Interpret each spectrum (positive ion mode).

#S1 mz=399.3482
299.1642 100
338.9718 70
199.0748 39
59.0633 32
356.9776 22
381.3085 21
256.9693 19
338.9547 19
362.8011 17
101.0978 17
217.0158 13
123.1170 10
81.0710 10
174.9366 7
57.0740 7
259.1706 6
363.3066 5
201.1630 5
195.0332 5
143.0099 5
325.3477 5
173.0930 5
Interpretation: Low-mass fragments fit 123.1170 C9H15+, 81.0710 C6H9+. Observed at 201 s.

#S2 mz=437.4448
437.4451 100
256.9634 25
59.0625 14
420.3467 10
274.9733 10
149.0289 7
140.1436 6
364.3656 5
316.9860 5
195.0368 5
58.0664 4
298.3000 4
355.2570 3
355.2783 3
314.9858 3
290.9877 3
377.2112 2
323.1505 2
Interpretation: Low-mass fragments fit 140.1436 C9H18N+, 58.0664 C3H8N+. Observed at 204 s.

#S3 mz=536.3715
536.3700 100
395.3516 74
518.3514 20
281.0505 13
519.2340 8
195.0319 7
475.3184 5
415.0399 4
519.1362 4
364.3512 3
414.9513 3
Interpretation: Best ion formula, uncertain: C27H55NO7P+. This scan alone may not settle the call. Observed at 217 s.
Peak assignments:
  395.3516: C25H47O3+
  475.3184: C25H48O6P+ (C2H7NO lost)
  536.3700: C27H55NO7P+ (precursor)

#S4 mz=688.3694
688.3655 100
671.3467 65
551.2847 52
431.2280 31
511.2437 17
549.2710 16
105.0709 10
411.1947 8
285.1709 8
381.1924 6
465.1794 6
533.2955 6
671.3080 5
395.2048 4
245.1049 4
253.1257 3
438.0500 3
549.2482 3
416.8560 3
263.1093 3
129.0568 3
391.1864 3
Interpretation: Candidate ion formulas, none certain: C41H49F3N3O3+ (score 0.10, explains 91%). Precursor loses NH3 to 671.3467. Low-mass fragments fit 105.0709 C8H9+. Observed at 225 s.

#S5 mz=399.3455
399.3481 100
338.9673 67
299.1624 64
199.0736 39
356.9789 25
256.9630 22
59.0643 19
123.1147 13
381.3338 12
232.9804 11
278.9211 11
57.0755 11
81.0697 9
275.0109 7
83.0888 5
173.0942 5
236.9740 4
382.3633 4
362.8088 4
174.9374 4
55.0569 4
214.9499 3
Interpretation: Best ion formula, uncertain: C24H47O4+. Observed at 239 s.

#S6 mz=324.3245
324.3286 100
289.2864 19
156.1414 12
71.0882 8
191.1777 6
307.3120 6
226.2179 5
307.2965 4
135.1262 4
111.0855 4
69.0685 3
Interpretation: Best ion formula, uncertain: C21H42NO+. Observed at 246 s.

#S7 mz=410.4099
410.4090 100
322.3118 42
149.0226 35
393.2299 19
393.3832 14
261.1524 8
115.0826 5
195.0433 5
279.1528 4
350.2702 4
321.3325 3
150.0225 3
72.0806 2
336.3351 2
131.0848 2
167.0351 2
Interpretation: C25H52N3O+; most likely C25H51N3O as [M+H]+. No structure assigned. Observed at 268 s.

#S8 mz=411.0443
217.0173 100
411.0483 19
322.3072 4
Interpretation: Candidate ion formulas, none certain: C16H15N2O9S+ (score 0.10, explains 77%). Observed at 268 s.

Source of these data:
Organism: Mus musculus
This injection: genotype: db/db diabetic; health: diabetic; method: positive ion mode; material: Sciatic Nerve
Project: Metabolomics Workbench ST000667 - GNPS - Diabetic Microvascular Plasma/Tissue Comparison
